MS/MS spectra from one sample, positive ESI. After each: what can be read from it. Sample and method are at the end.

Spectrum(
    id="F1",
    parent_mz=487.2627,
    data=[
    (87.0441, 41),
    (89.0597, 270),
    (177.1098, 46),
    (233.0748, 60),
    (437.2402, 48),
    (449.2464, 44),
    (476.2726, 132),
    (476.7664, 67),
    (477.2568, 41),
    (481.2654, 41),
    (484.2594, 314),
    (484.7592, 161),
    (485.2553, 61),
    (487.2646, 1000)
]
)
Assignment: Low-mass fragments fit 89.0597 C4H9O2+, 87.0441 C4H7O2+. Commonly read as 89.0597 (polyethylene glycol unit), though other structures fit. tR 3.2 min.

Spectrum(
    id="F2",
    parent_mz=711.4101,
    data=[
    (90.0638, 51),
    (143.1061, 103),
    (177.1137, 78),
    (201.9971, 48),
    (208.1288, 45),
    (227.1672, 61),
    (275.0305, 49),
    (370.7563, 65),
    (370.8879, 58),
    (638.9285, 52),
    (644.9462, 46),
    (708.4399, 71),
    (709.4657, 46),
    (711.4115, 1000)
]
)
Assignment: Ion formula probably C32H64NaO15+. This ion alone may not settle the call. tR 4.4 min.

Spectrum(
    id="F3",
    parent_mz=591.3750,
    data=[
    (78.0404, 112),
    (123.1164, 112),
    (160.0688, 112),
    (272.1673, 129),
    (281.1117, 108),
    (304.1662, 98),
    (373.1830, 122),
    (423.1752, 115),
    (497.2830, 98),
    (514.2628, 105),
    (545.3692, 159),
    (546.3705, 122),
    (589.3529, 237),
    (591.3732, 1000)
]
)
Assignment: Neutral losses: CH2O2 to 545.3692. Low-mass fragments fit 123.1164 C9H15+. tR 5.3 min.

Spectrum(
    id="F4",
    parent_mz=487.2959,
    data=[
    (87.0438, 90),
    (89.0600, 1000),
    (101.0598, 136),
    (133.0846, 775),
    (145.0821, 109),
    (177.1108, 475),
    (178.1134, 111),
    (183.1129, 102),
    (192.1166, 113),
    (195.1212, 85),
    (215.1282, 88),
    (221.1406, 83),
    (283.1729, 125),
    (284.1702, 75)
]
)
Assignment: Low-mass fragments fit 101.0598 C5H9O2+, 89.0600 C4H9O2+, 87.0438 C4H7O2+. Commonly read as 89.0600 (polyethylene glycol unit), though other structures fit. tR 3.3 min.

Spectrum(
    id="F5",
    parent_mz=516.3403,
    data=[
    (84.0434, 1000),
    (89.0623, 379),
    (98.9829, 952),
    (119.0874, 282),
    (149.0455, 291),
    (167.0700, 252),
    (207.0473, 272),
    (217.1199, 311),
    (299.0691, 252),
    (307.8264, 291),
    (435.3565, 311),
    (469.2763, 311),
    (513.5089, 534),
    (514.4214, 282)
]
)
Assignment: Low-mass fragments fit 84.0434 C4H6NO+. Commonly read as 84.0434 (glutamate or glutamine fragment), though other structures fit. tR 9.2 min.

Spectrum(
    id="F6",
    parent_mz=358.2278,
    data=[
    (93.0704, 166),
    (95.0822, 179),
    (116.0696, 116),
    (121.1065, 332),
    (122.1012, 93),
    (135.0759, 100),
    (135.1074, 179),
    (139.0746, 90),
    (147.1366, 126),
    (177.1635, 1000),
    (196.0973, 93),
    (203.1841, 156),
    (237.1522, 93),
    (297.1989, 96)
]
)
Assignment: Low-mass fragments fit 116.0696 C5H10NO2+, 93.0704 C7H9+. tR 5.7 min.

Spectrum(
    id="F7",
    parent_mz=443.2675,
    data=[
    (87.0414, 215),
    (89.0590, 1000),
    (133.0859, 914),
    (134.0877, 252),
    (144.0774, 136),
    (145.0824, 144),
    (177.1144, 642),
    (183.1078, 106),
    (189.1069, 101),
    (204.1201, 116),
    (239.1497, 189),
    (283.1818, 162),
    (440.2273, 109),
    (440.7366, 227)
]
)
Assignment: [M+H]+ of C20H42O8S; a weak lead is CCCCCCCCCCCCOCCOCCOCCOCCOS(=O)(=O)O or something close to it. (p = 0.68). tR 3.2 min.
Candidates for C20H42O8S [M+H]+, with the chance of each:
- CCCCCCCCCCCCOCCOCCOCCOCCOS(=O)(=O)O 0.68
- not listed 0.32
Fragment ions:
- 89.0590 = C4H9O2+
- 133.0859 = C6H13O3+
- 239.1497 = C10H23O6+

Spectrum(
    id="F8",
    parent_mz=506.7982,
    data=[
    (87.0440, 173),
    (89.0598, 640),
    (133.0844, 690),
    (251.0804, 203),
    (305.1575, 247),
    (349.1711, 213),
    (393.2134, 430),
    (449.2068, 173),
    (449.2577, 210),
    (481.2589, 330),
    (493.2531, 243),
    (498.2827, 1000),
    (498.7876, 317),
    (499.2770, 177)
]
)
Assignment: Low-mass fragments fit 89.0598 C4H9O2+, 87.0440 C4H7O2+. Commonly read as 89.0598 (polyethylene glycol unit), though other structures fit. tR 3.3 min.

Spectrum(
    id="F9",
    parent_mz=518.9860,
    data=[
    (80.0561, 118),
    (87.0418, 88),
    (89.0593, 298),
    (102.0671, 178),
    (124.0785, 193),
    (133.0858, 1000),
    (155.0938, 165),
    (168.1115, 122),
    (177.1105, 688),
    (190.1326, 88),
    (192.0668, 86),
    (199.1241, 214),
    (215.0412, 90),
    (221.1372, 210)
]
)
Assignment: Low-mass fragments fit 133.0858 C6H13O3+, 89.0593 C4H9O2+. Commonly read as 133.0858 (polyethylene glycol unit), 89.0593 (polyethylene glycol unit), though other structures fit. tR 3.8 min.

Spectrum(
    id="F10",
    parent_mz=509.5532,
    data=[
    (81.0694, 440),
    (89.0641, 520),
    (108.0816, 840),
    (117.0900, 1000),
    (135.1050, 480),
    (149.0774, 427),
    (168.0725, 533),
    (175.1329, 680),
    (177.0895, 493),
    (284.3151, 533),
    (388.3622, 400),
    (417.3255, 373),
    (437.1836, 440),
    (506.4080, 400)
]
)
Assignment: Low-mass fragments fit 81.0694 C6H9+. tR 8.5 min.

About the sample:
Organism or sample type: Homo sapiens
Mass spectrometer: maXis impact HD
Sample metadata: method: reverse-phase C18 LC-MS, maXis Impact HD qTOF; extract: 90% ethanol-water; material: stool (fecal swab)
Project: American Gut Phase 1 - Metabolomics
Keywords: human, stool, fecal, metabolome
Repository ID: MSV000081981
